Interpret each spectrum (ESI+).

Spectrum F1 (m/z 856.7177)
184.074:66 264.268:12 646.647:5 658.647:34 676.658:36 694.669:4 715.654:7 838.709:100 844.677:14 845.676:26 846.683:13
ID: Mass differences fit H2O to 838.709, C6H12O6 to 676.658. Elutes at 8.7 min.

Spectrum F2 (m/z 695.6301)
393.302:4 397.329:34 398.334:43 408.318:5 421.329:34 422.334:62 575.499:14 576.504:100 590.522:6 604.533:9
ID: Best ion formula, uncertain: C43H84NO5+. What was isolated is the M+1 isotope of that ion. Elutes at 8.7 min.

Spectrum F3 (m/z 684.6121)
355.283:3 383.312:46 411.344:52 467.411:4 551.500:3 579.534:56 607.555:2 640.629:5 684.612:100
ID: Ion formula C41H82NO6+; adduct and structure open. A better scan would help confirm this. Elutes at 9.2 min.

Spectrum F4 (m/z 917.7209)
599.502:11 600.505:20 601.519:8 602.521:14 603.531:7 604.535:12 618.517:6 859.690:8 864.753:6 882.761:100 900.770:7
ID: Best ion formula, uncertain: C57H98NaO7+. This ion alone may not settle the call. Elutes at 9.3 min.

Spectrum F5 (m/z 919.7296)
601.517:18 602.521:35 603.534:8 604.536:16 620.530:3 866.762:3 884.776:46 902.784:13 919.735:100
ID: Ion formula C57H100NaO7+; adduct and structure open. This ion alone may not settle the call. Elutes at 9.4 min.

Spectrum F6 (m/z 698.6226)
397.329:46 425.362:37[C26H49O4+] 579.533:68[C37H71O4+] 593.541:6 698.628:100[C42H84NO6+ precursor]
ID: Best ion formula, uncertain: C42H84NO6+. Elutes at 9.4 min.

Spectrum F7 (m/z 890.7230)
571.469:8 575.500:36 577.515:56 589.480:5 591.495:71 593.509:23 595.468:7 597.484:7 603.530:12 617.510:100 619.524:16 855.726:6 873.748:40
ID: Ion formula C57H96NO6+; adduct and structure open. A better scan would help confirm this. Elutes at 9.5 min.

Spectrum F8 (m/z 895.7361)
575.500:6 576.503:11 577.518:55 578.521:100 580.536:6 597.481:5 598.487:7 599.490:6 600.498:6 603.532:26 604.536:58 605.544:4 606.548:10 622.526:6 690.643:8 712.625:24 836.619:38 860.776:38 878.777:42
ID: Ion formula C55H100NaO7+; adduct and structure open. This ion alone may not settle the call. Elutes at 9.6 min.

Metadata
Organism: Mus musculus
Study design: Lipidomics of plasma, kidney, sciatic nerve and retina from control (db/m) and diabetic (db/db) mice. The study compares diabetic with control animals within each tissue to look at microvascular complications.
Material: sciatic nerve
Enos background: +/+
Health: diabetic
Genotype: db/db
Data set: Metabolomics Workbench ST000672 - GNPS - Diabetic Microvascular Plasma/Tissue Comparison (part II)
Tags: Metabolomics Workbench, ST000672, MS analysis
